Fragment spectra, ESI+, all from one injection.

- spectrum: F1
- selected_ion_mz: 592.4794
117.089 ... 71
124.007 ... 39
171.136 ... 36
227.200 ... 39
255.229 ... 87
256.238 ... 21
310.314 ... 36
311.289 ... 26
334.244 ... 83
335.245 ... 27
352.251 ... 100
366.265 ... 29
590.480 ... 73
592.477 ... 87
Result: Best ion formula, uncertain: C32H66NO8+. This scan alone may not settle the call. Some main peaks are unassigned, so the spectrum may be mixed. Elutes at 522 s.

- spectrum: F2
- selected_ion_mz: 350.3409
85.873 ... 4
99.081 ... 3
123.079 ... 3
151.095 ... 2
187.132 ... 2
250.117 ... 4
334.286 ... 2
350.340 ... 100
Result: Best ion formula, uncertain: C23H44NO+. This scan alone may not settle the call. Elutes at 523 s.

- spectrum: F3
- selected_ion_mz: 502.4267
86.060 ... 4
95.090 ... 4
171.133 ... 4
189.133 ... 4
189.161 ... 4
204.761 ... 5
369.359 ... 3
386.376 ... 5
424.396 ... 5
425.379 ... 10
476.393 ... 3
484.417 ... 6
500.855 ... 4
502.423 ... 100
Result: Ranked ion formulas (unconfirmed): C29H60NO3S+, score 0.11. Elutes at 524 s.

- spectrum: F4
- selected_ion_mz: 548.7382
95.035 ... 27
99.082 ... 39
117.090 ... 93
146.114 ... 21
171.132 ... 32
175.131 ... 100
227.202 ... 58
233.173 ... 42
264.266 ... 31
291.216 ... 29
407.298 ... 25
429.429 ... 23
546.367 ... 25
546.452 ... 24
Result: Fragments with one fitting formula: 117.090 C6H13O2+. Elutes at 524 s.

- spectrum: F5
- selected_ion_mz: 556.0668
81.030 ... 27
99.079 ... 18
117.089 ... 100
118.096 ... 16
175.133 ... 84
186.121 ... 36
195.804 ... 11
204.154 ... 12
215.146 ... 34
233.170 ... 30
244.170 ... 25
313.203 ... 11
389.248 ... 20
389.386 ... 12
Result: No annotation. Elutes at 529 s.

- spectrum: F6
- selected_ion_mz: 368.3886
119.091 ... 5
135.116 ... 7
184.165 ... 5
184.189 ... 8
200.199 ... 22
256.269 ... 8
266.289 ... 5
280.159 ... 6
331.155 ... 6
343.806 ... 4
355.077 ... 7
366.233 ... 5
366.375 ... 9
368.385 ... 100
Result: Best ion formula, uncertain: C24H50NO+. Elutes at 530 s.

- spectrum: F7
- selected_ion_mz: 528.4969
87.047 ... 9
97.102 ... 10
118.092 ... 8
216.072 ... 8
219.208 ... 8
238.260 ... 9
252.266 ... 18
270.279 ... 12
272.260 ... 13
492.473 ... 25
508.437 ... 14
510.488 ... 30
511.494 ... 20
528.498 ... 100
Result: Best ion formula, uncertain: C32H66NO4+. Elutes at 530 s.

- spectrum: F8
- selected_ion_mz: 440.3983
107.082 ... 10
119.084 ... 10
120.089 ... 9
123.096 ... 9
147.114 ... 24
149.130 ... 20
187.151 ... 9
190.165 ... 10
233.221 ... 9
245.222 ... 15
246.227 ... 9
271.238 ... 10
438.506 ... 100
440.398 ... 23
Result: Not annotated. Elutes at 533 s.

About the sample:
Organism: Homo sapiens
Acquired on: maXis impact HD
Method: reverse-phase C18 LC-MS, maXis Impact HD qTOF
Extract: 90% ethanol-water
Material: stool (fecal swab)
Dataset: American Gut Phase 1 - Metabolomics
